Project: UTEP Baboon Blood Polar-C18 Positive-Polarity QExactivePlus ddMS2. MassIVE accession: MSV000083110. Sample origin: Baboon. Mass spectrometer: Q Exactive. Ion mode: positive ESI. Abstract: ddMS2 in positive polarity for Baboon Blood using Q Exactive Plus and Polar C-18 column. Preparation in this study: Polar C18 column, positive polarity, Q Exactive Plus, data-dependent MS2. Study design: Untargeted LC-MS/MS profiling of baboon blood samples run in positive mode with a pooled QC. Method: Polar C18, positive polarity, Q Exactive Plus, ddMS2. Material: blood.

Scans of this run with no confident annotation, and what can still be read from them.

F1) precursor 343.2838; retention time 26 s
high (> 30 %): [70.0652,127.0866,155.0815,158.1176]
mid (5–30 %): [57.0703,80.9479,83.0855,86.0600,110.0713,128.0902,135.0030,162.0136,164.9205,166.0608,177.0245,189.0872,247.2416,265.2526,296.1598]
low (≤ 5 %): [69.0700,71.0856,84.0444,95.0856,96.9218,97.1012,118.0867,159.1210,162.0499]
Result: By mass alone: 127.0866 C6H11N2O+, 110.0713 C5H8N3+, 86.0600 C4H8NO+, 83.0855 C6H11+, 70.0652 C4H8N+, 57.0703 C4H9+.

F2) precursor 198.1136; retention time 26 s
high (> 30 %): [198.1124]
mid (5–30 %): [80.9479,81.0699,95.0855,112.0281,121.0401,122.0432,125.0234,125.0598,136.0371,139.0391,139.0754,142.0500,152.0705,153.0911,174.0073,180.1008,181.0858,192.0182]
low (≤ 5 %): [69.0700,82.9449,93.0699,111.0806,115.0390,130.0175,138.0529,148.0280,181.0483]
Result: Mass differences fit CH3NO to 153.0911, C4H8 to 142.0500, C3H9N to 139.0391, C5H7NO3 to 69.0700. By mass alone: 152.0705 C8H10NO2+, 142.0500 C6H8NO3+, 139.0391 C7H7O3+, 125.0598 C7H9O2+, 125.0234 C6H5O3+, 115.0390 C5H7O3+, 111.0806 C7H11O+, 95.0855 C7H11+, 93.0699 C7H9+, 81.0699 C6H9+, 69.0700 C5H9+.

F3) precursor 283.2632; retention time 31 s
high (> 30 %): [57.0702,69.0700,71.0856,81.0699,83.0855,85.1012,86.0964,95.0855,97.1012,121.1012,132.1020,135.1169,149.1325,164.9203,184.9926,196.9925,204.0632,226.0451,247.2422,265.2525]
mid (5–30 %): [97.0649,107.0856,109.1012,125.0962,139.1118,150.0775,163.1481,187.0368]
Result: Mass differences fit H2O to 265.2525, 2 H2O to 247.2422. By mass alone: 139.1118 C9H15O+, 125.0962 C8H13O+, 109.1012 C8H13+, 97.1012 C7H13+, 97.0649 C6H9O+, 95.0855 C7H11+, 85.1012 C6H13+, 83.0855 C6H11+, 81.0699 C6H9+, 71.0856 C5H11+, 69.0700 C5H9+, 57.0702 C4H9+.

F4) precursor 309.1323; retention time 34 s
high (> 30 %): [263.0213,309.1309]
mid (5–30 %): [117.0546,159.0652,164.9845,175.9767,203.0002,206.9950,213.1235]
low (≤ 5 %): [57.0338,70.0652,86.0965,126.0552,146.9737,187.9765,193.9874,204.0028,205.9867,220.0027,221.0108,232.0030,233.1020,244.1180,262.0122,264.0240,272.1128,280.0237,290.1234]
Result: By mass alone: 159.0652 C7H11O4+, 126.0552 C6H8NO2+, 117.0546 C5H9O3+, 86.0965 C5H12N+, 70.0652 C4H8N+, 57.0338 C3H5O+.

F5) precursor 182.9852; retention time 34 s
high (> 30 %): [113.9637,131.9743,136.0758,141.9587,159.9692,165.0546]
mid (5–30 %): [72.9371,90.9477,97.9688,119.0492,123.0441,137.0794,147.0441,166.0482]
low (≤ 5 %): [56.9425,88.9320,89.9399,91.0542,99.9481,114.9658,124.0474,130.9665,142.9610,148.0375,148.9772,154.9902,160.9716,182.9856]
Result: Probably not a sample metabolite as such: iron adduct ion, FeC5H7N2O2+.

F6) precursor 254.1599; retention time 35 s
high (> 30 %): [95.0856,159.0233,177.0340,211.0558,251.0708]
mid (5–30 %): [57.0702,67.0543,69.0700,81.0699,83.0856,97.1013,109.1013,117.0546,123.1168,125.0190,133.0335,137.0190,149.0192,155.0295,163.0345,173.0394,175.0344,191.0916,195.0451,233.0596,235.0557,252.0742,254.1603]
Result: Tentative composition C10H24NO6+. This spectrum alone may not be enough to confirm it. Much of the strong signal is not assigned to this ion.

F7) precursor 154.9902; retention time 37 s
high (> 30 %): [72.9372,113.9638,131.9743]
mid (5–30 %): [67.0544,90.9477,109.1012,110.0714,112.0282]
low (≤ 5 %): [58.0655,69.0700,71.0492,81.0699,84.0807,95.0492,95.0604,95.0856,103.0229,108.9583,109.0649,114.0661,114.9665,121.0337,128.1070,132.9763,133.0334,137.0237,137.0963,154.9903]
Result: Reads as inorganic or metal-containing ion.

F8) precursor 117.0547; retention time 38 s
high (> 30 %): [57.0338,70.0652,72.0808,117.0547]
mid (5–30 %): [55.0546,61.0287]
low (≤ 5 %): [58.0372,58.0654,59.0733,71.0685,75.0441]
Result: Mass differences fit C2H4O2 to 57.0338. By mass alone: 61.0287 C2H5O2+, 57.0338 C3H5O+, 55.0546 C4H7+.

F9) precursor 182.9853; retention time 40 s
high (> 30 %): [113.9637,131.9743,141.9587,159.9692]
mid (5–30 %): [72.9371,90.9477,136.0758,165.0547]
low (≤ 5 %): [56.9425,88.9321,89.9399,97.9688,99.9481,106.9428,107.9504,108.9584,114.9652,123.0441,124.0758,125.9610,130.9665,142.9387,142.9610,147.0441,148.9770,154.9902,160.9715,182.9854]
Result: Reads as inorganic or metal-containing ion.

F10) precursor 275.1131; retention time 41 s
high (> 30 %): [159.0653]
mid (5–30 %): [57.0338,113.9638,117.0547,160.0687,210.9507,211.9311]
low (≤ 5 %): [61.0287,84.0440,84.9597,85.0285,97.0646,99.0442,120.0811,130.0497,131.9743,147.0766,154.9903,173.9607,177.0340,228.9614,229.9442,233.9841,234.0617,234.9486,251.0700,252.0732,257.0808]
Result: By mass alone: 159.0653 C7H11O4+, 117.0547 C5H9O3+, 57.0338 C3H5O+. Candidate ion formulas, none certain: C12H19O7+ 0.32.

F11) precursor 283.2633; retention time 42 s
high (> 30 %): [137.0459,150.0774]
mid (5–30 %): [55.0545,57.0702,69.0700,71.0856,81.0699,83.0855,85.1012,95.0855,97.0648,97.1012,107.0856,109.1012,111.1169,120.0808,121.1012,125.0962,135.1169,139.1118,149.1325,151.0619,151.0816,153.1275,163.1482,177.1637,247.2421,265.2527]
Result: The ion is C18H35O2+.

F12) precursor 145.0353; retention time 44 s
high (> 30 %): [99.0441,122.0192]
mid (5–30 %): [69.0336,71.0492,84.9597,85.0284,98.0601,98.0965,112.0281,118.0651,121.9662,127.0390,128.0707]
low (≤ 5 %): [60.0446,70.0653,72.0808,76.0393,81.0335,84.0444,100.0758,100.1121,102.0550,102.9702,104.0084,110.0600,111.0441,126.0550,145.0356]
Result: By mass alone: 99.0441 C5H7O2+, 85.0284 C4H5O2+, 71.0492 C4H7O+, 69.0336 C4H5O+.

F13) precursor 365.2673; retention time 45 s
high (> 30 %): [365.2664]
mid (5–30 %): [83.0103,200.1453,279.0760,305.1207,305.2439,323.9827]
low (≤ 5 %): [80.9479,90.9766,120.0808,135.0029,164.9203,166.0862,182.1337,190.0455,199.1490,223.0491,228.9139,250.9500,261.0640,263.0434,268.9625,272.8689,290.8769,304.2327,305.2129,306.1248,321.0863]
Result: By mass alone: 120.0808 C8H10N+.

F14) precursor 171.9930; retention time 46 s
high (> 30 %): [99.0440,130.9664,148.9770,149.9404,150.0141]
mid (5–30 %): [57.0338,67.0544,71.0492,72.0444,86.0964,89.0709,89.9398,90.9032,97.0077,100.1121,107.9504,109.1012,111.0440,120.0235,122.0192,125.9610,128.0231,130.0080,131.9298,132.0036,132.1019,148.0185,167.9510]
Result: Reads as inorganic or metal-containing ion.

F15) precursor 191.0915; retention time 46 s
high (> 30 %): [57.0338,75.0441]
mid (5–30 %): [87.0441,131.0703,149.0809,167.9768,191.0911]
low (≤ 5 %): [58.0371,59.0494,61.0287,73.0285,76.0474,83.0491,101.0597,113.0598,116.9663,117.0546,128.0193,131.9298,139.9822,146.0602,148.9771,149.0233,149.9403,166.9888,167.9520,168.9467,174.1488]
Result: C8H15O5+; most likely C8H14O5 as [M+H]+. No structure assigned.
Peaks: 191.0911 C8H15O5+ precursor; 149.0809 C6H13O4+; 131.0703 C6H11O3+; 87.0441 C4H7O2+; 75.0441 C3H7O2+; 57.0338 C3H5O+
